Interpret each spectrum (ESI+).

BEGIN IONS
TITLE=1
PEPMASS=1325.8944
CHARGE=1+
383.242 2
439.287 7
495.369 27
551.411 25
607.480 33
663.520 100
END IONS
Tentative composition C84H127O8P2+. This ion alone may not settle the call. Some main peaks are unassigned, so the spectrum may be mixed. Retention 59.0 min.

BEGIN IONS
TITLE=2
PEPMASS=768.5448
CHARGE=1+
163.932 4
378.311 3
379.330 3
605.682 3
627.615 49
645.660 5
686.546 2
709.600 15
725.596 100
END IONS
The ion is C41H80NNaO8P+. A better scan would help confirm this. Some main peaks are unassigned, so the spectrum may be mixed. Retention 59.0 min.

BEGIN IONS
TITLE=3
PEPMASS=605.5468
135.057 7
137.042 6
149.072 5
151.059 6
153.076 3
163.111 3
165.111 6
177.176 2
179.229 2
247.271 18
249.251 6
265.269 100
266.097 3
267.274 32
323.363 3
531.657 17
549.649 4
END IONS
The ion is C39H73O4+. A better scan would help confirm this. Retention 59.1 min.

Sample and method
Source: Homo sapiens
Acquired on: LTQ Orbitrap Velos
Material: Calu-3 2B4 cells
Method: lipidomics, positive mode
Time: 7 hours
Treatment: icMERS-CoV infection
Data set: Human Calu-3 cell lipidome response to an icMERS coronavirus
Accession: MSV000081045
